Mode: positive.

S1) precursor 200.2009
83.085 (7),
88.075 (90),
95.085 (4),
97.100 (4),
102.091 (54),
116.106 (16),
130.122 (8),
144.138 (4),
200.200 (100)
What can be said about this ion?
[M+H]+ of C12H25NO; probably Dodecanamide, CCCCCCCCCCCC(N)=O or a near isomer. Estimated probability 0.82. Retention 15.4 min.
Fragment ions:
- m/z 83.085 C6H11+
- m/z 88.075 C4H10NO+
- m/z 95.085 C7H11+
- m/z 97.100 C7H13+
- m/z 102.091 C5H12NO+ (C7H14 lost)
- m/z 116.106 C6H14NO+ (C6H12 lost)
- m/z 130.122 C7H16NO+ (C5H10 lost)
- m/z 144.138 C8H18NO+ (C4H8 lost)
- m/z 200.200 C12H26NO+ precursor
Ranked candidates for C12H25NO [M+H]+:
- Dodecanamide, CCCCCCCCCCCC(N)=O (0.82)
- something else (0.18)

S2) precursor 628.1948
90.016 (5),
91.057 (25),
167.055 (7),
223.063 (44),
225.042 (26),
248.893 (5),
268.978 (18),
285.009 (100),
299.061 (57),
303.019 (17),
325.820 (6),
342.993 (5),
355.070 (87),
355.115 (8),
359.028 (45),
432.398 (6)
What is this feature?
Likely siloxane background ion. Estimated probability 0.95. Retention 15.6 min.

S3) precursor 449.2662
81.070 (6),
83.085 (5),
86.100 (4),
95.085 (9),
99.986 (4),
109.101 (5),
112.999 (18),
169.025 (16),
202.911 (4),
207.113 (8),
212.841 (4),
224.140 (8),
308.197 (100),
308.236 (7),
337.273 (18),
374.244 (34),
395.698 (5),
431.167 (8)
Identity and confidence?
Ion formula probably C22H42O7P+. Estimated probability 0.50. Retention 15.3 min.
Fragment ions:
- m/z 81.070 C6H9+
- m/z 83.085 C6H11+
- m/z 95.085 C7H11+
- m/z 109.101 C8H13+
- m/z 112.999 CH6O4P+
- m/z 169.025 C4H10O5P+
- m/z 207.113 C9H20O3P+
- m/z 308.197 C18H28O4+•
- m/z 337.273 C21H37O3+
Ranked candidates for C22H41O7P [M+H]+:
- CCCCCC=CCC=CCCCCCCCC(=O)OCC(O)COP(=O)(O)OC (0.24)
- something else (0.76)

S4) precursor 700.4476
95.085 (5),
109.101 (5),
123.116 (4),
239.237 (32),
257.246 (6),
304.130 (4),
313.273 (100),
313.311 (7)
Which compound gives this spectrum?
Ion formula probably C33H66NO14+. Estimated probability 0.64. Retention 15.3 min.
Fragment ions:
- m/z 95.085 C7H11+
- m/z 109.101 C8H13+
- m/z 123.116 C9H15+
- m/z 239.237 C16H31O+
- m/z 257.246 C16H33O2+
- m/z 313.273 C19H37O3+

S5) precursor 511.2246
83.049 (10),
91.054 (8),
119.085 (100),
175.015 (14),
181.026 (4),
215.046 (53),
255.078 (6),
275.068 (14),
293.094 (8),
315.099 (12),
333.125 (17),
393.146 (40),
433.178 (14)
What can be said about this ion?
Ion formula probably C29H36O6P+. Estimated probability 0.78. Retention 15.3 min.
Fragment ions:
- m/z 83.049 C5H7O+
- m/z 91.054 C7H7+
- m/z 119.085 C9H11+
- m/z 175.015 C6H8O4P+
- m/z 181.026 C5H10O5P+
- m/z 215.046 C9H12O4P+
- m/z 255.078 C12H16O4P+
- m/z 275.068 C11H16O6P+
- m/z 393.146 C27H21O3+
Ranked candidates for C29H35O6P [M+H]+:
- CC(C)(c1ccccc1)c1ccc(OP2(=O)OCC(CO)(CO)CO2)c(C(C)(C)c2ccccc2)c1 (in silico) (0.10)
- something else (0.90)

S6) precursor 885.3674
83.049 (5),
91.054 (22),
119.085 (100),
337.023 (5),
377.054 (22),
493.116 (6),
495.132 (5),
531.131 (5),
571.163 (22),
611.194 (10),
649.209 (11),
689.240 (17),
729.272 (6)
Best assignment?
Tentatively CC(C)(c1ccccc1)c1ccc(OP2(=O)OCC3(CO2)COP(=O)(Oc2ccc(C(C)(C)c4ccccc4)cc2C(C)(C)c2ccccc2)OC3)c(C(C)(C)c2ccccc2)c1 (C53H58O8P2, [M+H]+). Estimated probability 0.58. Retention 15.7 min.
Fragment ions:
- m/z 83.049 C5H7O+
- m/z 91.054 C7H7+
- m/z 119.085 C9H11+
- m/z 337.023 C11H15O8P2+
- m/z 377.054 C14H19O8P2+
- m/z 493.116 C23H27O8P2+
- m/z 495.132 C23H29O8P2+
- m/z 531.131 C26H29O8P2+
- m/z 571.163 C29H33O8P2+
- m/z 611.194 C32H37O8P2+
- m/z 649.209 C35H39O8P2+
- m/z 689.240 C38H43O8P2+
- m/z 729.272 C41H47O8P2+
Ranked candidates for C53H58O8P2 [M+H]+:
- CC(C)(c1ccccc1)c1ccc(OP2(=O)OCC3(CO2)COP(=O)(Oc2ccc(C(C)(C)c4ccccc4)cc2C(C)(C)c2ccccc2)OC3)c(C(C)(C)c2ccccc2)c1 (0.58)
- something else (0.42)

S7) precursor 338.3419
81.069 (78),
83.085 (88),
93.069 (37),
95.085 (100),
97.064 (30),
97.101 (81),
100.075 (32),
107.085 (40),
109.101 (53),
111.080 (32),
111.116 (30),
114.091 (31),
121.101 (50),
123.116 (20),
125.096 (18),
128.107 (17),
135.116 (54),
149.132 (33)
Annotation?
Likely formula C22H43NO ([M+H]+, ion C22H44NO+). Estimated probability 0.95. Retention 15.7 min.
Fragment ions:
- m/z 81.069 C6H9+
- m/z 83.085 C6H11+
- m/z 93.069 C7H9+
- m/z 95.085 C7H11+
- m/z 97.064 C6H9O+
- m/z 97.101 C7H13+
- m/z 100.075 C5H10NO+
- m/z 107.085 C8H11+
- m/z 109.101 C8H13+
- m/z 111.080 C7H11O+
- m/z 111.116 C8H15+
- m/z 114.091 C6H12NO+
- m/z 121.101 C9H13+
- m/z 123.116 C9H15+
- m/z 125.096 C8H13O+
- m/z 128.107 C7H14NO+
- m/z 135.116 C10H15+
- m/z 149.132 C11H17+

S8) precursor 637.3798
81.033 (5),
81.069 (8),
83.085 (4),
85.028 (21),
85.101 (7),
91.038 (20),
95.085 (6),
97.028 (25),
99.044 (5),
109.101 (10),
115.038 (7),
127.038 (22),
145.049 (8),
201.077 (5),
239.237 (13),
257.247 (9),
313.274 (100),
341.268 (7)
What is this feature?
Ion formula probably C31H57O13+. Retention 15.3 min.
Fragment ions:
- m/z 81.033 C5H5O+
- m/z 81.069 C6H9+
- m/z 83.085 C6H11+
- m/z 85.028 C4H5O2+
- m/z 85.101 C6H13+
- m/z 91.038 C3H7O3+
- m/z 95.085 C7H11+
- m/z 97.028 C5H5O2+
- m/z 99.044 C5H7O2+
- m/z 109.101 C8H13+
- m/z 115.038 C5H7O3+
- m/z 127.038 C6H7O3+
- m/z 145.049 C6H9O4+
- m/z 239.237 C16H31O+
- m/z 257.247 C16H33O2+
- m/z 313.274 C19H37O3+
- m/z 341.268 C20H37O4+

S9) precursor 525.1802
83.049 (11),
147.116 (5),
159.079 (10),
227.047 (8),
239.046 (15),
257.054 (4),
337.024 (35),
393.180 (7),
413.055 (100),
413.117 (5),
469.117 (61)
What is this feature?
Ion formula probably C25H35O8P2+. Estimated probability 0.67. Retention 15.6 min.
Fragment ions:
- m/z 83.049 C5H7O+
- m/z 147.116 C11H15+
- m/z 159.079 C11H11O+
- m/z 227.047 C10H12O4P+
- m/z 239.046 C11H12O4P+
- m/z 413.055 C17H19O8P2+
- m/z 469.117 C21H27O8P2+ (C4H8 lost)
Ranked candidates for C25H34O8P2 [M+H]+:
- CC(C)(C)c1ccc(OP2(=O)OCC3(COP(=O)(Oc4ccccc4)OC3)CO2)c(C(C)(C)C)c1 (in silico) (0.13)
- something else (0.87)

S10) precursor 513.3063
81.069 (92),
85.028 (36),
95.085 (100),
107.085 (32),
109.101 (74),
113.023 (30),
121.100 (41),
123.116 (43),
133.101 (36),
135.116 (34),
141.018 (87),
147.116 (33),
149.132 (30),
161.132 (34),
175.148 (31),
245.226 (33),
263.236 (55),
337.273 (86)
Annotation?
Tentatively CCCCCCCCC=CCCCCCCCC(=O)OCC(O)COC(=O)CC(O)(CC(=O)O)C(=O)O or a related isomer (C27H46O10, [M+H-H2O]+). Estimated probability 0.51. Retention 15.7 min.
Fragment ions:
- m/z 81.069 C6H9+
- m/z 85.028 C4H5O2+
- m/z 95.085 C7H11+
- m/z 107.085 C8H11+
- m/z 109.101 C8H13+
- m/z 113.023 C5H5O3+
- m/z 121.100 C9H13+
- m/z 123.116 C9H15+
- m/z 133.101 C10H13+
- m/z 135.116 C10H15+
- m/z 141.018 C6H5O4+
- m/z 147.116 C11H15+
- m/z 149.132 C11H17+
- m/z 161.132 C12H17+
- m/z 175.148 C13H19+
- m/z 245.226 C18H29+
- m/z 263.236 C18H31O+
- m/z 337.273 C21H37O3+

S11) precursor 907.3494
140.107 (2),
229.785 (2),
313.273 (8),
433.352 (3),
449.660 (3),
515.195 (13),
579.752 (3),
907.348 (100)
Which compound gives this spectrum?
Tentatively CC(C)(c1ccccc1)c1ccc(OP2(=O)OCC3(CO2)COP(=O)(Oc2ccc(C(C)(C)c4ccccc4)cc2C(C)(C)c2ccccc2)OC3)c(C(C)(C)c2ccccc2)c1 (C53H58O8P2, [M+Na]+). Another ion of the same compound would help confirm this. Estimated probability 0.52. Retention 15.5 min.
Fragment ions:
- m/z 313.273 C19H37O3+
- m/z 907.348 C53H58NaO8P2+ precursor

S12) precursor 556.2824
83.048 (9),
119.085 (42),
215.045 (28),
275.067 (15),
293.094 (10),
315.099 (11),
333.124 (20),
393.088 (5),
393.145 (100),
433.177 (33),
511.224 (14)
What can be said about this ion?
Neutral losses: C2H7N to 511.224. Low-mass fragments fit 119.085 C9H11+, 83.048 C5H7O+. Retention 15.3 min.

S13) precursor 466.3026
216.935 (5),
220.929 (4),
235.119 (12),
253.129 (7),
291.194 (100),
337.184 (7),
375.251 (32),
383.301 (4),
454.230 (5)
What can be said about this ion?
Unknown. Retention 15.6 min.

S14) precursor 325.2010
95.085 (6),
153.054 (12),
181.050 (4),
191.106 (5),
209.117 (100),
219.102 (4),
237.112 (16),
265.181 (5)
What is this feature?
Likely formula C18H28O5 ([M+H]+, ion C18H29O5+). Estimated probability 0.79. Retention 15.5 min.
Fragment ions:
- m/z 95.085 C7H11+
- m/z 153.054 C8H9O3+
- m/z 191.106 C12H15O2+
- m/z 209.117 C12H17O3+
- m/z 237.112 C13H17O4+ (C5H12O lost)

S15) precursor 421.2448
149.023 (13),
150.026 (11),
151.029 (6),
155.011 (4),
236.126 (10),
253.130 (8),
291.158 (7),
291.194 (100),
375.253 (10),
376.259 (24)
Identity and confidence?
Tentative formulas, best first: C21H33N4O5+ (70% of fragment height). Retention 15.6 min.

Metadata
Mass spectrometer: Orbitrap Fusion
Sample metadata: run type: pooled QC; method: HSS T3 reversed-phase LC, positive ESI, Orbitrap Fusion
Dataset: Sorghum Root Metabolomics
